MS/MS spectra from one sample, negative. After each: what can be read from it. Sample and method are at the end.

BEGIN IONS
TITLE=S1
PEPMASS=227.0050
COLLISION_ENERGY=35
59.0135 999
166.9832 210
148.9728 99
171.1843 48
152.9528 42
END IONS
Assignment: Mass differences fit C2H4O2 to 166.9832. Ranked ion formulas (unconfirmed): C6H11O5S2- (score 0.49, explains 81%). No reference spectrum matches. Observed at 12.3 min.

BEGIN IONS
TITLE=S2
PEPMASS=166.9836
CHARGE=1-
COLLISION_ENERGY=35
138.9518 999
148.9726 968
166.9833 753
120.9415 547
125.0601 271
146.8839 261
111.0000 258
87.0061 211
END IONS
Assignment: Reads as inorganic or metal-containing ion. This scan alone may not settle the call. Observed at 12.3 min.

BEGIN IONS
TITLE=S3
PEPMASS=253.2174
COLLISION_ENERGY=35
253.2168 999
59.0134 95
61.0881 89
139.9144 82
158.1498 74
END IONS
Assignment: Tentative composition C16H29O2-. Observed at 12.3 min.

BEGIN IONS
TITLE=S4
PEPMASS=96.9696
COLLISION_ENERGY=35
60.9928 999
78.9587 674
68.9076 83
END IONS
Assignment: Mass differences fit H2O to 78.9587, HCl to 60.9928. Ion CH2ClO3-, likely [M-H]- of CH3ClO3; structure open. This scan alone may not settle the call. Observed at 12.3 min.
Chance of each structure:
chloromethanetriol, OC(O)(O)Cl as [M-H]-, p=0.19
Carbonic acid, O=C(O)O as [M+Cl]-, p=0.04
other, p=0.77

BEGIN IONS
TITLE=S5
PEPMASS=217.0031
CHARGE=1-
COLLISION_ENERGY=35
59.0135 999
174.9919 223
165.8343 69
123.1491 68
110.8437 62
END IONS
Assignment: Mass differences fit C2H2O to 174.9919. No confident formula. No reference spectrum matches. Observed at 12.3 min.

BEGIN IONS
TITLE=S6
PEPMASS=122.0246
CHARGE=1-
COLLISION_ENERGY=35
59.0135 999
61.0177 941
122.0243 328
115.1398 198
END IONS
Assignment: Tentative composition C6H4NO2-. Observed at 12.3 min.

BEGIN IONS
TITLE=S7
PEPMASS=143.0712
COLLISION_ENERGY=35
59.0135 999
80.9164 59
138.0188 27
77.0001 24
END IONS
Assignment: Ion C7H11O3-, likely [M-H]- of C7H12O3; structure open. The spectrum may be mixed. Observed at 12.3 min.

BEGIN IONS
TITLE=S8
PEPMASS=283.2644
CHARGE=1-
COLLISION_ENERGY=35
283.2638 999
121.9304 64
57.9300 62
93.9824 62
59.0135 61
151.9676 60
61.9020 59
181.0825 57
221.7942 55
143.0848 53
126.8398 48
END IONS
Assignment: Tentative composition C18H35O2-. Observed at 12.3 min.

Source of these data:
Source: Vibrio cholerae
MS platform: Thermo Fusion Orbitrap
This injection: method: hilic neg; material: bacterial cells; strain: N16961 background; factor: mutanat; sample source: Bacterial origin
Data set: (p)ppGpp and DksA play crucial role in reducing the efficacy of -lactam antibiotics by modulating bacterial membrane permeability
